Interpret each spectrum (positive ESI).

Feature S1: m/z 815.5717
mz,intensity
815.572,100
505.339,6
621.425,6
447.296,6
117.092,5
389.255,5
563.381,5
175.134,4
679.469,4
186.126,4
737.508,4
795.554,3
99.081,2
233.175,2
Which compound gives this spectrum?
Low-mass fragments fit 99.081 C6H11O+. Formula: undetermined. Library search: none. Retention time: 9.9 min.

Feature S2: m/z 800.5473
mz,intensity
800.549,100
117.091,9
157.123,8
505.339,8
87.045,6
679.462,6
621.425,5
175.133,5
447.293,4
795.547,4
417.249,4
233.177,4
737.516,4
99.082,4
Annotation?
Low-mass fragments fit 157.123 C9H17O2+, 117.091 C6H13O2+. Formula: undetermined. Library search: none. Retention time: 10.0 min.

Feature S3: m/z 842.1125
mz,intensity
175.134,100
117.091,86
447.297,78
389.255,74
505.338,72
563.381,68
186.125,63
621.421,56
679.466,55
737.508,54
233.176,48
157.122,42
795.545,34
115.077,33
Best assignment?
Low-mass fragments fit 157.122 C9H17O2+, 117.091 C6H13O2+. Formula: undetermined. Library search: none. Retention time: 10.0 min.

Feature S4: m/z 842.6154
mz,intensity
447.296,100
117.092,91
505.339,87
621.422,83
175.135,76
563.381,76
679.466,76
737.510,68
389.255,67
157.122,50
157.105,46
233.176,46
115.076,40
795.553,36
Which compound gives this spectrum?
Low-mass fragments fit 157.122 C9H17O2+, 115.076 C6H11O2+. Formula: undetermined. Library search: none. Retention time: 10.1 min.

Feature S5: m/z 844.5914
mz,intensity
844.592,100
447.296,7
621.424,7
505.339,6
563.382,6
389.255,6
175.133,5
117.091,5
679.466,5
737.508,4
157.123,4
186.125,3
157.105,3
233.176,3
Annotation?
Low-mass fragments fit 157.123 C9H17O2+, 117.091 C6H13O2+. Formula: undetermined. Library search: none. Retention time: 10.1 min.

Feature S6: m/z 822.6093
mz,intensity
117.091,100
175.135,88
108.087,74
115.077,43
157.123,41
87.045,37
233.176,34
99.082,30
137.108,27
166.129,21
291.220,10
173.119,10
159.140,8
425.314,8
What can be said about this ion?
Low-mass fragments fit 117.091 C6H13O2+. Formula: undetermined. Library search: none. Retention time: 10.1 min.

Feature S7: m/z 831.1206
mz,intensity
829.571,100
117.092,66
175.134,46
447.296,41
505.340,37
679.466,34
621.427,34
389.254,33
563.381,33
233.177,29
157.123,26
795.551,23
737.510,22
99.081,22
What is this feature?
Low-mass fragments fit 157.123 C9H17O2+. Formula: undetermined. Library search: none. Retention time: 10.1 min.

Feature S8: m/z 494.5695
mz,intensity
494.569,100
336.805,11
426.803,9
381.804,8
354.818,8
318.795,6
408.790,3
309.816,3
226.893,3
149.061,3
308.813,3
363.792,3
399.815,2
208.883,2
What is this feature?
Likely inorganic or metal-containing ion. This scan alone may not settle the call. (p = 0.57). Retention time: 10.2 min.

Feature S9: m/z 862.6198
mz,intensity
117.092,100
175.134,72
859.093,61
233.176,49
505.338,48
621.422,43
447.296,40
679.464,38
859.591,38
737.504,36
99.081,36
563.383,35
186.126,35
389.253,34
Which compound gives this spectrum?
Low-mass fragments fit 99.081 C6H11O+. Formula: undetermined. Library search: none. Retention time: 10.3 min.

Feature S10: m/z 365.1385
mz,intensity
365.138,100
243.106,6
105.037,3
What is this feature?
Tentative composition C22H21O5+. This scan alone may not settle the call. Retention time: 10.4 min.

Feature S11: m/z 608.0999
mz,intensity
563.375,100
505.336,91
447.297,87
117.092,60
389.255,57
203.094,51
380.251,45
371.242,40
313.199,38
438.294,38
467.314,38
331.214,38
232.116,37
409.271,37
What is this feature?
Formula: undetermined. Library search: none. Retention time: 10.5 min.

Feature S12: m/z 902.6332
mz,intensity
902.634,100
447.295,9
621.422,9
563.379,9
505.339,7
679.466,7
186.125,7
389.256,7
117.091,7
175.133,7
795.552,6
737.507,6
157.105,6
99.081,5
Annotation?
Low-mass fragments fit 117.091 C6H13O2+, 99.081 C6H11O+. Formula: undetermined. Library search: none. Retention time: 10.5 min.

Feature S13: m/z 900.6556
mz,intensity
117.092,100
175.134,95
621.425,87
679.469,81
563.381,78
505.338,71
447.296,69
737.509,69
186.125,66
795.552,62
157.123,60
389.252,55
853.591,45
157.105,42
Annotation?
Low-mass fragments fit 157.123 C9H17O2+, 117.092 C6H13O2+. Formula: undetermined. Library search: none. Retention time: 10.6 min.

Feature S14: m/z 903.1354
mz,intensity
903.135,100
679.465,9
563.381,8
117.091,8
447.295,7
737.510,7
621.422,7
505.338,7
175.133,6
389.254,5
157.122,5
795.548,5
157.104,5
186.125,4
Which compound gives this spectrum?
Low-mass fragments fit 157.122 C9H17O2+, 117.091 C6H13O2+. Formula: undetermined. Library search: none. Retention time: 10.6 min.

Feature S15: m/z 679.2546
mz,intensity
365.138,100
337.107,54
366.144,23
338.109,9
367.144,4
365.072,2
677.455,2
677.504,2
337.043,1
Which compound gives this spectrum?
Formula candidates: C33H43O15+ (88% of fragment height); C31H44NaO15+ (92% of fragment height). The first would be C33H42O15 as [M+H]+. If C33H43O15+: assigned ions: 365.138 C22H21O5+, 337.107 C20H17O5+. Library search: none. Retention time: 10.6 min.

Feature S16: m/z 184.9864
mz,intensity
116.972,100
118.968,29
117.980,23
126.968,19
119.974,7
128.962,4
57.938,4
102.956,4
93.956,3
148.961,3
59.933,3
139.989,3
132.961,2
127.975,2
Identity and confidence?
Likely inorganic or metal-containing ion. (p = 0.80). Retention time: 10.6 min.

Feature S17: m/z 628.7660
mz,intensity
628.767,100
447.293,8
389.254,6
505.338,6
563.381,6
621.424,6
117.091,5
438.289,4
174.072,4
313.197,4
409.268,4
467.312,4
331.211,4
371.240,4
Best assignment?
Low-mass fragments fit 117.091 C6H13O2+. Formula: undetermined. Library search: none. Retention time: 10.7 min.

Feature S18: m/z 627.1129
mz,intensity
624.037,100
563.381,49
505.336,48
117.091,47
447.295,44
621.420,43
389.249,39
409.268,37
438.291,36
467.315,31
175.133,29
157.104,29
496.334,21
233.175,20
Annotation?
Low-mass fragments fit 117.091 C6H13O2+. Formula: undetermined. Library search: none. Retention time: 10.7 min.

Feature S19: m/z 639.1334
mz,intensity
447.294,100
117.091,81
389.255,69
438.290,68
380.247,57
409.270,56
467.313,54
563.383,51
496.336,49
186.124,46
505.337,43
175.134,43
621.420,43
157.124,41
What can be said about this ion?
Low-mass fragments fit 117.091 C6H13O2+. Formula: undetermined. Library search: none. Retention time: 11.0 min.

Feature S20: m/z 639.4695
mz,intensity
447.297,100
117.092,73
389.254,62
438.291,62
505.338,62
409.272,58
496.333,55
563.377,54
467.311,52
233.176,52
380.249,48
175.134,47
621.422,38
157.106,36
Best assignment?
Formula: undetermined. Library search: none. Retention time: 11.0 min.

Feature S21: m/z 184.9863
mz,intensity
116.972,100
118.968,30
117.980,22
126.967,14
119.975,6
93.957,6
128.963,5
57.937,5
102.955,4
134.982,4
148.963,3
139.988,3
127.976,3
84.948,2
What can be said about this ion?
Likely inorganic or metal-containing ion. (p = 0.80). Retention time: 11.2 min.

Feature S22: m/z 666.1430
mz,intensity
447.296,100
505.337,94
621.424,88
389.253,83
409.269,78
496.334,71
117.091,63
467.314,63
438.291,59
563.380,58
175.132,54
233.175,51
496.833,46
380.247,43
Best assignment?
Low-mass fragments fit 117.091 C6H13O2+. Formula: undetermined. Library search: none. Retention time: 11.2 min.

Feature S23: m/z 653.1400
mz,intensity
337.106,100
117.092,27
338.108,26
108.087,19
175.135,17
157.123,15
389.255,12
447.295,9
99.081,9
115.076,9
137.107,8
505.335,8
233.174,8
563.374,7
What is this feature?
Low-mass fragments fit 137.107 C8H13N2+, 115.076 C6H11O2+, 99.081 C6H11O+. Formula: undetermined. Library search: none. Retention time: 11.3 min.

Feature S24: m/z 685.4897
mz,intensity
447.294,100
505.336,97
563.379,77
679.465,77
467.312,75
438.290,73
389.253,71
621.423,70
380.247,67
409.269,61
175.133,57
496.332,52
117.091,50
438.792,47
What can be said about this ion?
Low-mass fragments fit 117.091 C6H13O2+. Formula: undetermined. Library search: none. Retention time: 11.5 min.

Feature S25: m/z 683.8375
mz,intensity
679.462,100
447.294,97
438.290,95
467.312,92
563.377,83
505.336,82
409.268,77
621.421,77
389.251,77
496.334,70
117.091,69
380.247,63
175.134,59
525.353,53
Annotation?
Low-mass fragments fit 117.091 C6H13O2+. Formula: undetermined. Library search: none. Retention time: 11.6 min.

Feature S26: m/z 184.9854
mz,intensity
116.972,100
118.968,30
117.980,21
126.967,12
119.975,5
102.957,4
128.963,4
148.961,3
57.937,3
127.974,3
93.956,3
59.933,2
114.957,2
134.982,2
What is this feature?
Likely inorganic or metal-containing ion. (p = 0.80). Retention time: 11.7 min.

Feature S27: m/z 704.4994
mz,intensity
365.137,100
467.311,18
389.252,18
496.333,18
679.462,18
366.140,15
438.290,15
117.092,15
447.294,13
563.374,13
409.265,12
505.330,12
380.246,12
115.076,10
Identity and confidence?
Low-mass fragments fit 117.092 C6H13O2+, 115.076 C6H11O2+. Formula: undetermined. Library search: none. Retention time: 11.8 min.

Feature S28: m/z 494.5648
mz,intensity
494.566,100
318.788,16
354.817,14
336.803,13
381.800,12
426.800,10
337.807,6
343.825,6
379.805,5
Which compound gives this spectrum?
Likely inorganic or metal-containing ion. (p = 0.80). Retention time: 11.9 min.

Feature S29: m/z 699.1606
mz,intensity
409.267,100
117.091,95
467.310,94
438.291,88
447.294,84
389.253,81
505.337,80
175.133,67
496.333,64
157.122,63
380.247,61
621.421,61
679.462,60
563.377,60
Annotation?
Low-mass fragments fit 157.122 C9H17O2+, 117.091 C6H13O2+. Formula: undetermined. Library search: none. Retention time: 11.9 min.

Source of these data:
Sample origin: Homo sapiens
Instrument: maXis
Preparation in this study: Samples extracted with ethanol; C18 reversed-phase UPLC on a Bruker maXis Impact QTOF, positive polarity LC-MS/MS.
Run details: material: oral cavity swab; method: C18 RP-UPLC maXis Impact positive mode; clinical group: healthy late preterm infant
Tags: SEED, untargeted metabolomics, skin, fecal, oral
